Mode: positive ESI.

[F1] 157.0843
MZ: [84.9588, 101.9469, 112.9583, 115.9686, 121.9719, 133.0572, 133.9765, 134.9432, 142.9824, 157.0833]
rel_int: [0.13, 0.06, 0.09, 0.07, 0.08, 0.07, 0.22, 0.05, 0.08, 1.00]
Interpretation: Reads as inorganic or metal-containing ion. This scan alone may not settle the call. (p = 0.74). RT = 180 s

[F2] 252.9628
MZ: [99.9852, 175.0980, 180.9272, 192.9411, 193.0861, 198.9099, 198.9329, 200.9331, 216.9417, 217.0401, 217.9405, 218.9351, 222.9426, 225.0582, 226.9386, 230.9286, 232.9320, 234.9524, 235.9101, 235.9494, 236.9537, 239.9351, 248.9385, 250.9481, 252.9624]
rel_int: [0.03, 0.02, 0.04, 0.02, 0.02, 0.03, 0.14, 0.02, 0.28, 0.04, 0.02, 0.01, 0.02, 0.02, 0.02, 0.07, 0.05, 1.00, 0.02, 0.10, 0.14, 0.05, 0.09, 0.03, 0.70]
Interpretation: Reads as inorganic or metal-containing ion. (p = 0.80). RT = 242 s

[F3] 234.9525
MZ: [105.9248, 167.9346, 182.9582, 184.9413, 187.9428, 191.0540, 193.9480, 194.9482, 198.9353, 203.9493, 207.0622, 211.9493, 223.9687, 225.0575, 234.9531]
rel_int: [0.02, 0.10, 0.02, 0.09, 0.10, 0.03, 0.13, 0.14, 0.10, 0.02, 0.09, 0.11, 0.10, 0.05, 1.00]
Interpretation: Reads as inorganic or metal-containing ion. This scan alone may not settle the call. (p = 0.72). RT = 242 s

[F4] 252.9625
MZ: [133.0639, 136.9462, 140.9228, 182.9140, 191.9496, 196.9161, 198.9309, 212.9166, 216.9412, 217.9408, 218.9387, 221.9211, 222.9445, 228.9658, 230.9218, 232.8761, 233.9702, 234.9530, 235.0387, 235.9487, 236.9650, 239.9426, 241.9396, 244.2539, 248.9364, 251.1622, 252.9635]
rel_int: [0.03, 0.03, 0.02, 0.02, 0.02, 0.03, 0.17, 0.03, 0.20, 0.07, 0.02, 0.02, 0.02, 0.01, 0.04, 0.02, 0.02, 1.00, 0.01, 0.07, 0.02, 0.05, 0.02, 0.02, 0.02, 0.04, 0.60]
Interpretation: Reads as inorganic or metal-containing ion. (p = 0.80). RT = 243 s

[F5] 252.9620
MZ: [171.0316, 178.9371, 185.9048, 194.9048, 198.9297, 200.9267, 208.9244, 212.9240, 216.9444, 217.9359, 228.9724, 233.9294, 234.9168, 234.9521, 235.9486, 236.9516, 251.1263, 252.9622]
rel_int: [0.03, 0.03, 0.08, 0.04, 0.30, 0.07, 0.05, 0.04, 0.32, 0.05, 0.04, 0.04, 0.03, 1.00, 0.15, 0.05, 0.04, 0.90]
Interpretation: Reads as inorganic or metal-containing ion. (p = 0.80). RT = 245 s

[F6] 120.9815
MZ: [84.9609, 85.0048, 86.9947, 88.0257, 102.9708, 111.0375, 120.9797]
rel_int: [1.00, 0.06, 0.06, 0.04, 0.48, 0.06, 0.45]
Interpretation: Reads as inorganic or metal-containing ion. This scan alone may not settle the call. (p = 0.76). RT = 245 s

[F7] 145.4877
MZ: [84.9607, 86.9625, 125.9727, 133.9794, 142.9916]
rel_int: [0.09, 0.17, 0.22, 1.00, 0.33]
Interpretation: Reads as inorganic or metal-containing ion. This scan alone may not settle the call. (p = 0.72). RT = 246 s

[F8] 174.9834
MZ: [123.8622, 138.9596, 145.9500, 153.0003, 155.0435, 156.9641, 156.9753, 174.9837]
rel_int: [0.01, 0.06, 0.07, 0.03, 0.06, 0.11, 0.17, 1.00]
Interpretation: Reads as inorganic or metal-containing ion. This scan alone may not settle the call. (p = 0.75). RT = 248 s

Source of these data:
Organism or sample type: Homo sapiens
Instrument: maXis
Preparation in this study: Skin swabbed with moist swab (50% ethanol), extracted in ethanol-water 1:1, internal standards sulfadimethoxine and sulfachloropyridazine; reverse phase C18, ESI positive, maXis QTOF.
Sample metadata: extract: ethanol-water 1:1; material: facial skin swab; clinical group: healthy; method: C18 reverse phase, ESI positive, maXis
Dataset: Shiseido skin samples
Repository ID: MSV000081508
